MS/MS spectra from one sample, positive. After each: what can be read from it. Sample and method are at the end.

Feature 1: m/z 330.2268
strong (>30%): 209.1168 251.1637 [C15H23O3+ (loss of C2H9NO2)] 267.1585 [C15H23O4+ (loss of C2H9NO)]
medium (5-30%): 74.0970 93.0703 [C7H9+] 95.0495 [C6H7O+] 95.0859 [C7H11+] 99.0443 [C5H7O2+] 109.0650 [C7H9O+] 111.0808 [C7H11O+] 123.0805 [C8H11O+] 125.0961 [C8H13O+] 127.0753 [C7H11O2+] 133.1011 [C10H13+ (loss of C7H19NO5)] 137.0595 [C8H9O2+ (loss of C9H23NO3)] 149.0593 [C9H9O2+ (loss of C8H23NO3)] 149.1325 [C11H17+ (loss of C6H15NO5)] 151.0752 [C9H11O2+ (loss of C8H21NO3)] 151.1116 [C10H15O+ (loss of C7H17NO4)] 167.1065 [C10H15O2+ (loss of C7H17NO3)] 169.1221 [C10H17O2+ (loss of C7H15NO3)] 175.1112 [C12H15O+ (loss of C5H17NO4)] 191.1066 210.1199 233.1532 [C15H21O2+ (loss of C2H11NO3)] 249.1483 [C15H21O3+ (loss of C2H11NO2)] 268.1620 330.2268 [C17H32NO5+ (precursor)]
Assignment: Likely formula C17H28O5 ([M+NH4]+, ion C17H32NO5+). tR 3.0 min.
Possible structures for C17H28O5 [M+NH4]+ (probability): Arteether, CCOC1OC2OC3(C)CCC4C(C)CCC(C1C)C24OO3: 23% | something else: 77%

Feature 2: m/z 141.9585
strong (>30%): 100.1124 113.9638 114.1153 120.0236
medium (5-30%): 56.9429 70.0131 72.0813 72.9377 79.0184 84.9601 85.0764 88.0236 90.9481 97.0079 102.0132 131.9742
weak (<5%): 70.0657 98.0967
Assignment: Probably not a sample metabolite as such: iron adduct ion, FeC3H4NO2+. tR 3.0 min.

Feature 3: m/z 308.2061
strong (>30%): 89.0237 [C3H5O3+] 95.0858 [C7H11+] 109.0649 [C7H9O+ (loss of C7H21NO5)] 111.0806 [C7H11O+ (loss of C7H19NO5)] 113.0961 [C7H13O+ (loss of C7H17NO5)] 125.0960 [C8H13O+ (loss of C6H17NO5)] 141.0907 [C8H13O2+ (loss of C6H17NO4)] 153.0407 205.1220 [C13H17O2+ (loss of CH13NO4)] 275.1124 291.1564 291.1935
medium (5-30%): 74.0968 78.8974 85.0650 [C5H9O+] 86.0970 93.0701 [C7H9+] 97.0652 [C6H9O+] 99.0443 [C5H7O2+] 107.0856 [C8H11+] 123.0805 [C8H11O+ (loss of C6H19NO5)] 131.1054 147.0798 [C10H11O+ (loss of C4H19NO5)] 149.0962 [C10H13O+ (loss of C4H17NO5)] 151.0751 [C9H11O2+ (loss of C5H19NO4)] 165.0908 [C10H13O2+ (loss of C4H17NO4)] 209.1535 [C13H21O2+ (loss of CH9NO4)] 228.1687
Assignment: Tentative composition C14H30NO6+. tR 3.0 min.

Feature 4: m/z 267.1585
strong (>30%): 100.0218 146.0268 149.0960 [C10H13O+ (loss of C5H10O3)] 167.1064 [C10H15O2+ (loss of C5H8O2)] 209.1169 [C12H17O3+ (loss of C3H6O)] 267.1579 [C15H23O4+ (precursor)]
medium (5-30%): 81.0704 [C6H9+ (loss of C9H14O4)] 85.0653 [C5H9O+ (loss of C10H14O3)] 93.0703 [C7H9+ (loss of C8H14O4)] 99.0443 [C5H7O2+ (loss of C10H16O2)] 101.0599 [C5H9O2+ (loss of C10H14O2)] 107.0857 [C8H11+ (loss of C7H12O4)] 109.0650 [C7H9O+ (loss of C8H14O3)] 111.0806 [C7H11O+ (loss of C8H12O3)] 121.1012 [C9H13+ (loss of C6H10O4)] 123.0804 [C8H11O+ (loss of C7H12O3)] 125.0599 [C7H9O2+ (loss of C8H14O2)] 125.0961 [C8H13O+ (loss of C7H10O3)] 131.0855 [C10H11+ (loss of C5H12O4)] 139.0751 [C8H11O2+ (loss of C7H12O2)] 163.1116 [C11H15O+ (loss of C4H8O3)] 171.1164 [C13H15+ (loss of C2H8O4)] 189.1272 [C13H17O+ (loss of C2H6O3)] 191.1063 [C12H15O2+ (loss of C3H8O2)] 207.1373 [C13H19O2+ (loss of C2H4O2)] 210.1205 231.1373 [C15H19O2+ (loss of 2 H2O)] 249.1481 [C15H21O3+ (loss of H2O)]
Assignment: Likely formula C15H22O4 ([M+H]+, ion C15H23O4+). tR 2.9 min.

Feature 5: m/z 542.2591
strong (>30%): 151.0387 [C8H7O3+]
medium (5-30%): 86.0969 91.8868 137.0598 [C8H9O2+] 152.0428 163.0749 [C10H11O2+] 169.0495 [C8H9O4+] 181.0492 [C9H9O4+] 289.1631 295.0799 519.4196
weak (<5%): 60.0154 83.0501 172.9834 235.1240 240.7441 292.7419 335.0670
Assignment: Likely formula C26H36O11 ([M+NH4]+, ion C26H40NO11+). tR 2.9 min.

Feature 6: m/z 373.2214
strong (>30%): 74.0970 109.1013 [C8H13+] 119.0855 [C9H11+] 135.1167 [C10H15+] 175.1479 [C13H19+ (loss of C6H14O7)] 193.1584 [C13H21O+ (loss of C6H12O6)] 211.1688 [C13H23O2+ (loss of C6H10O5)]
medium (5-30%): 69.0705 [C5H9+] 81.0704 [C6H9+] 83.0496 [C5H7O+] 95.0859 [C7H11+] 107.0857 [C8H11+] 109.0650 [C7H9O+] 110.1047 121.1013 [C9H13+] 123.0805 [C8H11O+] 133.1010 [C10H13+] 136.1199 137.0957 [C9H13O+] 151.1114 [C10H15O+] 151.1478 [C11H19+] 176.1513 194.1620 212.1723
weak (<5%): 85.0288 [C4H5O2+] 105.0702 [C8H9+] 123.1168 [C9H15+] 149.1324 [C11H17+]
Assignment: Likely formula C19H32O7 ([M+H]+, ion C19H33O7+). Class: Fatty Acyls. tR 3.0 min.
Possible structures for C19H32O7 [M+H]+ (probability): CC1=CC(=O)CC(C)(C)C1CCC(C)OC1OC(CO)C(O)C(O)C1O: 12% | something else: 88%

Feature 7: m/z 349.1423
strong (>30%): 89.0601 [C4H9O2+] 133.0857 [C6H13O3+]
medium (5-30%): 58.0420 73.0290 [C3H5O2+] 80.0549 87.0444 [C4H7O2+] 102.0678 124.0806 153.1271 [C10H17O+ (loss of C4H8N2O5S)] 177.1117 [C8H17O4+ (loss of C6H8N2O2S)]
weak (<5%): 73.0653 76.0220 90.0635 107.0857 134.0891 135.1167 146.0934 155.0988 178.1149 221.1375 [C10H21O5+ (loss of C4H4N2OS)] 331.1320 [C14H23N2O5S+ (loss of H2O)]
Assignment: Likely formula C14H24N2O6S ([M+H]+, ion C14H25N2O6S+). This scan alone may not settle the call. tR 2.9 min.

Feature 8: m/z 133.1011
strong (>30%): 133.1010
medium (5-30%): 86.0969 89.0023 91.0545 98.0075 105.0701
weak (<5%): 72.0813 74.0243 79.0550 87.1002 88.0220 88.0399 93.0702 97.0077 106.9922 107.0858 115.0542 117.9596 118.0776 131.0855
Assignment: Mass differences fit C2H4 to 105.0701, C3H6 to 91.0545. By mass alone: 131.0855 C10H11+, 107.0858 C8H11+, 105.0701 C8H9+, 93.0702 C7H9+, 91.0545 C7H7+. Commonly read as 91.0545 (benzyl or tropylium), though other structures fit. No formula scored well. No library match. tR 2.9 min.

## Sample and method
Sample origin: Homo sapiens
Instrument: Q Exactive
Study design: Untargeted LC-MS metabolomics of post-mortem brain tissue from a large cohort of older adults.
Material: brain tissue
Dataset: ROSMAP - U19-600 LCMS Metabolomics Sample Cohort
